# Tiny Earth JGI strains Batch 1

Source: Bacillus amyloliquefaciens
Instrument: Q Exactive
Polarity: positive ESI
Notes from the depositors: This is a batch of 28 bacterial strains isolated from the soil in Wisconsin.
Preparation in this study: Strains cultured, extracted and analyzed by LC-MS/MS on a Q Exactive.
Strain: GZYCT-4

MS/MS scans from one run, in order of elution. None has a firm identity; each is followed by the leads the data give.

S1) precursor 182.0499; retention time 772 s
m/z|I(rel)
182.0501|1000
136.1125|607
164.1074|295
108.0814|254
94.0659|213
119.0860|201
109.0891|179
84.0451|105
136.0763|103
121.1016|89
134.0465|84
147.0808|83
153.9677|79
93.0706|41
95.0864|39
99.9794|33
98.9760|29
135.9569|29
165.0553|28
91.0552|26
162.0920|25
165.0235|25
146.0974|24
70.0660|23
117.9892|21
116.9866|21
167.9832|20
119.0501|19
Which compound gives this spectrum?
Tentative composition C6H8N5S+. This spectrum alone may not be enough to confirm it.

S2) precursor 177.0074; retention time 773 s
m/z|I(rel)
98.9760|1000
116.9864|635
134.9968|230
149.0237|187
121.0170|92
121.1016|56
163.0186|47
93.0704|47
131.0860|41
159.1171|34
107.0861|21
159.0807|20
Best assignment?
Likely calcium adduct ion: CaC4H9O5+. Estimated probability 0.91.

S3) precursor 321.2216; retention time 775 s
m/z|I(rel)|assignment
321.2217|1000|C23H29O+ (precursor)
303.2108|200|
263.1798|148|C20H23+ loss of C3H6O
146.9820|84|
181.1017|78|C14H13+
195.1176|76|C15H15+
169.1014|70|C13H13+
143.0859|65|C11H11+
98.9760|60|
223.1485|55|C17H19+ loss of C6H10O
167.0860|54|C13H11+
105.0704|53|C8H9+
81.0706|53|C6H9+
157.1014|50|C12H13+
149.8326|45|
209.1332|44|C16H17+
265.1586|44|
233.7454|44|
79.0551|43|C6H7+
119.0864|43|C9H11+
137.0871|38|
121.0141|37|
117.8448|36|
52.0374|31|
What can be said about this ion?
Tentative composition C23H29O+. This scan alone may not settle the call. Estimated probability 0.70.
Structure candidates for C23H28O [M+H]+, most likely first: CC1=CC2=CC=C3C4=CCC5(C)CCC(=O)C45CCC3C2(C)CC1: 0.09; CC1=CC2=CCC3=C(CCC45C(=O)CCC4(C)CC=C35)C2(C)CC1: 0.08; C#CC1CCC2(C)C(=CCC3C4CCC(=O)C4(C)CCC32)C1C#C: 0.07; other: 0.76
